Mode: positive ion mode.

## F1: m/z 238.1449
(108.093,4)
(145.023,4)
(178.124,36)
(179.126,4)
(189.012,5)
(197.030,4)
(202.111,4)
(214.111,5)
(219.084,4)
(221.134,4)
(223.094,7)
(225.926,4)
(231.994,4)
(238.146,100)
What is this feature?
Neutral losses: C2H4O2 to 178.124. Formula: undetermined. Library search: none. Eluted at 278 s.

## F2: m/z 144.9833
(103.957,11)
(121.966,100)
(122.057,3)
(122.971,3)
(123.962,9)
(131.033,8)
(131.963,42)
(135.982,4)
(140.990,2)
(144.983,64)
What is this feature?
Best ion formula, uncertain: C5H2N2NaS+. This scan alone may not settle the call. Much of the strong signal is not assigned to this ion. Eluted at 358 s.

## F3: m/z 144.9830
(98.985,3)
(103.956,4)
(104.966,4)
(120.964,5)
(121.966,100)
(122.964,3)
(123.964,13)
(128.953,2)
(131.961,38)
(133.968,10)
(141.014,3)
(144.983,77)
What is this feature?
Reads as inorganic or metal-containing ion. Confidence 0.80. Eluted at 379 s.

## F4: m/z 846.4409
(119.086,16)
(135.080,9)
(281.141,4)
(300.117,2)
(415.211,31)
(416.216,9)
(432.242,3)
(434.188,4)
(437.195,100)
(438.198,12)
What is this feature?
[2M+NH4]+ of C24H30O6; a weak lead is Dimethyldibenzylidene sorbitol, Cc1ccc(C2OC3COC(c4ccc(C)c(C)c4)OC3C(C(O)CO)O2)cc1C or something close to it. Another ion of the same compound would help confirm this. Confidence 0.69. Eluted at 370 s.
Peaks:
  119.086 C9H11+
  135.080 C9H11O+
  415.211 C24H31O6+
  434.188 C33H24N+
  437.195 C26H29O6+

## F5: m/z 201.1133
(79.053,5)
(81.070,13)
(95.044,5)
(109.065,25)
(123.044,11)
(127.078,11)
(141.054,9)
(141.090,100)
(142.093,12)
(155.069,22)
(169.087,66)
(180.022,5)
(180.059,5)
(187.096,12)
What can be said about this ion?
C10H17O4+; most likely C10H16O4 as [M+H]+. No structure assigned. Confidence 0.83. Eluted at 275 s.
Peaks:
  79.053 C6H7+ (loss of C4H10O4)
  81.070 C6H9+ (loss of C4H8O4)
  109.065 C7H9O+ (loss of C3H8O3)
  123.044 C7H7O2+ (loss of C3H10O2)
  141.054 C7H9O3+ (loss of C3H8O)
  141.090 C8H13O2+ (loss of C2H4O2)
  155.069 C8H11O3+ (loss of C2H6O)
  187.096 C9H15O4+ (loss of CH2)

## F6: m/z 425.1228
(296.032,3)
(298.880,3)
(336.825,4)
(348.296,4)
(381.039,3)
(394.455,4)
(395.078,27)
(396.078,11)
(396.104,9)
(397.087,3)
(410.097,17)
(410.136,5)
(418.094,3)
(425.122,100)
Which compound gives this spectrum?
The ion is C21H22NaO8+. This scan alone may not settle the call. Eluted at 316 s.

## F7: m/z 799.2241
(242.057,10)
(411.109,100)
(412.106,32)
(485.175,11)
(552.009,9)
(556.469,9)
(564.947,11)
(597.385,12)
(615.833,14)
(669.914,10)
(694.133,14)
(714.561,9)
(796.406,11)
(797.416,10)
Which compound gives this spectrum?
The ion is C40H40NaO16+. This scan alone may not settle the call. Confidence 0.93. Eluted at 364 s.

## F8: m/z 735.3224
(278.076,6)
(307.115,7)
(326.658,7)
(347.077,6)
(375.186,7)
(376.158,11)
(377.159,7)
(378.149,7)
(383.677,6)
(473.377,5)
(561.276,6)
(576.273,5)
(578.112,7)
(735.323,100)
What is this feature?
Best ion formula, uncertain: C37H44N8NaO7+. Another ion of the same compound would help confirm this. Confidence 0.72. Eluted at 236 s.

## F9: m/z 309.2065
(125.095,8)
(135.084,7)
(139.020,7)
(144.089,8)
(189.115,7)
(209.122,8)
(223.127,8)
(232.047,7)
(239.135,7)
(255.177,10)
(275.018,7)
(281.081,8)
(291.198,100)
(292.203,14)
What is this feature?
The ion is C18H29O4+. This scan alone may not settle the call. Eluted at 391 s.

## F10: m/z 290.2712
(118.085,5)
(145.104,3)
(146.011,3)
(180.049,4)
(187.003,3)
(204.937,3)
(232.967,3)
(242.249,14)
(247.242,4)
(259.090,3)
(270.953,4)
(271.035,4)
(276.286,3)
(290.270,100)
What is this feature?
Best ion formula, uncertain: C16H36NO3+. This scan alone may not settle the call. Eluted at 329 s.

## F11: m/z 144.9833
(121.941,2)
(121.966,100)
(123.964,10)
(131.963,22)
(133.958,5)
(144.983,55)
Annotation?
Best ion formula, uncertain: C5H2N2NaS+. This scan alone may not settle the call. Much of the strong signal is not assigned to this ion. Eluted at 438 s.

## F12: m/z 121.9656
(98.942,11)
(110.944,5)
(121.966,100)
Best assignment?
Reads as inorganic or metal-containing ion. This scan alone may not settle the call. Confidence 0.73. Eluted at 453 s.

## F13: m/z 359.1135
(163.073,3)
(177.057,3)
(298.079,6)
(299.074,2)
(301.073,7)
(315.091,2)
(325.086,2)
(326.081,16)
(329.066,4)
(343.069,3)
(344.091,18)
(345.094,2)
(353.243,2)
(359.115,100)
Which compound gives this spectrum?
C19H19O7+; most likely C19H18O7 as [M+H]+. No structure assigned. Eluted at 241 s.

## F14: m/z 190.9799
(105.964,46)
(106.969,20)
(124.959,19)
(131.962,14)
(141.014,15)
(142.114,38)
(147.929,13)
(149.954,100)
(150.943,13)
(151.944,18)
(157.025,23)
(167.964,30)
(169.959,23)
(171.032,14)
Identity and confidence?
Reads as inorganic or metal-containing ion. This scan alone may not settle the call. Confidence 0.78. Eluted at 405 s.

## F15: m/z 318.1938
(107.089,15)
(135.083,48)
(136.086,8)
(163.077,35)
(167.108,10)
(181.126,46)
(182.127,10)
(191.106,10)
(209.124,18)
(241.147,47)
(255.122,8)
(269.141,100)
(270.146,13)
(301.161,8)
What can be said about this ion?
The ion is C15H28NO6+. This scan alone may not settle the call. Much of the strong signal is not assigned to this ion. Eluted at 343 s.

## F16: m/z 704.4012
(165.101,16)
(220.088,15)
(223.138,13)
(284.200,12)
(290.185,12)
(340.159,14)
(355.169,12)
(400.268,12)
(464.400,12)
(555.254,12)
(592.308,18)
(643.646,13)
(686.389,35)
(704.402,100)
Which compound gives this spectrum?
Best ion formula, uncertain: C34H54N7O9+. This scan alone may not settle the call. Confidence 0.71. Eluted at 269 s.
Peaks:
  165.101 C9H13N2O+
  284.200 C19H26NO+
  290.185 C16H24N3O2+
  464.400 C31H50N3+
  686.389 C34H52N7O8+ (loss of H2O)
  704.402 C34H54N7O9+ precursor

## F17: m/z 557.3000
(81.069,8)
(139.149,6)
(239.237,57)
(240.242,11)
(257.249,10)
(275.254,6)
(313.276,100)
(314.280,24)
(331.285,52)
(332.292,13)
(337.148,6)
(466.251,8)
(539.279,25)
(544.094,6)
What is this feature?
Best ion formula, uncertain: C25H49O11S+. This scan alone may not settle the call. Eluted at 430 s.

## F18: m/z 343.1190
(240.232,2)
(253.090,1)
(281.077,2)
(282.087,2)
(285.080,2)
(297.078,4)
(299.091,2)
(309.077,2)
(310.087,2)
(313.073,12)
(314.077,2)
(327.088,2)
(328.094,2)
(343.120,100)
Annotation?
The ion is C19H19O6+. This scan alone may not settle the call. Eluted at 315 s.

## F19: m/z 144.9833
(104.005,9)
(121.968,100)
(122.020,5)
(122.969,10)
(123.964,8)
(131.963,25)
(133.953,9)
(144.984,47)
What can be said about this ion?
Best ion formula, uncertain: C5H2N2NaS+. This scan alone may not settle the call. Much of the strong signal is not assigned to this ion. Eluted at 248 s.

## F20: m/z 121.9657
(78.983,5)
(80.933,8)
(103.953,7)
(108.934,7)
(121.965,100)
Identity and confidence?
Reads as inorganic or metal-containing ion. This scan alone may not settle the call. Confidence 0.76. Eluted at 484 s.

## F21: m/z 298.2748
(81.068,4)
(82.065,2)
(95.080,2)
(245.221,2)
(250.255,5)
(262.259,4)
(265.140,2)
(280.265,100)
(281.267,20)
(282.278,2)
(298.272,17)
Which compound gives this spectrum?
C18H36NO2+; most likely C18H35NO2 as [M+H]+. No structure assigned. This scan alone may not settle the call. Confidence 0.72. Eluted at 376 s.
Peaks:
  280.265 C18H34NO+ (loss of H2O)
  298.272 C18H36NO2+ precursor

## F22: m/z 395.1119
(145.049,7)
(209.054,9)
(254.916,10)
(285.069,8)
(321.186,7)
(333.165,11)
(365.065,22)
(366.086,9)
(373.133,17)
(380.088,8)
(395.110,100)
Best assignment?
The ion is C20H20NaO7+. This scan alone may not settle the call. Eluted at 291 s.

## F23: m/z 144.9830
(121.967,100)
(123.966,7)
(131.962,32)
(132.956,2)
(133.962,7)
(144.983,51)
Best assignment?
Reads as inorganic or metal-containing ion. Confidence 0.80. Eluted at 409 s.

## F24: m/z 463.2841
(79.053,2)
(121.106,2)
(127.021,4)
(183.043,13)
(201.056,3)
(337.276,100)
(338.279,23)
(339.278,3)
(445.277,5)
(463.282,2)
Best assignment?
[M+H]+ of C23H43O7P; a weak lead is CCCCCC=CCC=CCCCCCCCC(=O)OCC(O)COP(=O)(O)OCC or something close to it. Class: Glycerophospholipids. Confidence 0.52. Eluted at 481 s.
Peaks:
  183.043 C12H7O2+
  337.276 C21H37O3+ (loss of C2H7O4P)
  463.282 C23H44O7P+ precursor
Possible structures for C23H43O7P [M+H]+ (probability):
  CCCCCC=CCC=CCCCCCCCC(=O)OCC(O)COP(=O)(O)OCC: 0.41
  CCCCCC=CCC=CCCCCCCCC(=O)OC(CO)COP(=O)(O)OCC (in silico): 0.05
  none of these: 0.54

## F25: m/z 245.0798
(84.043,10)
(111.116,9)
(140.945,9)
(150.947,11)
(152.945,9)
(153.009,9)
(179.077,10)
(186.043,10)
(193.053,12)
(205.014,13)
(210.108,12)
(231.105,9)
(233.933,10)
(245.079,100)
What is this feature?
Best ion formula, uncertain: C12H14NaO4+. This scan alone may not settle the call. Eluted at 310 s.

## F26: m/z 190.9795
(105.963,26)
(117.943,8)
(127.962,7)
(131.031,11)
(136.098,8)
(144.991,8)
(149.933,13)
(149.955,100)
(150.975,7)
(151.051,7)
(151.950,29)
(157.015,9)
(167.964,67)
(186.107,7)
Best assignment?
Reads as inorganic or metal-containing ion. Confidence 0.80. Eluted at 488 s.

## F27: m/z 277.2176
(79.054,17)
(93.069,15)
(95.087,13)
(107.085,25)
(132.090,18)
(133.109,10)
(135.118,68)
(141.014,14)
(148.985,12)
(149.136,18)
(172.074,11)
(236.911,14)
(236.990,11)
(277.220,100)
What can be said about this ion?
Formula candidates: C18H29O2+ 0.35. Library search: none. Eluted at 414 s.

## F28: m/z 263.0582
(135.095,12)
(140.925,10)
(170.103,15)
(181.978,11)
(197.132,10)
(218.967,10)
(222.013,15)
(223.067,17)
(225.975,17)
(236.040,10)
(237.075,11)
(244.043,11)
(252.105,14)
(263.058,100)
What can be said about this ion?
Reads as siloxane background ion. This scan alone may not settle the call. Confidence 0.91. Eluted at 289 s.

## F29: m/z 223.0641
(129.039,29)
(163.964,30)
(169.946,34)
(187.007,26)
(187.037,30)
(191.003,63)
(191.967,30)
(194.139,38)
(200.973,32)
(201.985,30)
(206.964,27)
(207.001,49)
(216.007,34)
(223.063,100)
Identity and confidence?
Reads as siloxane background ion. This scan alone may not settle the call. Confidence 0.93. Eluted at 398 s.

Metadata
Source: Citrus sinensis
Mass spectrometer: maXis 4G
Material: leaf
Strain: Valencia orange
Extract: ethanol
Dataset: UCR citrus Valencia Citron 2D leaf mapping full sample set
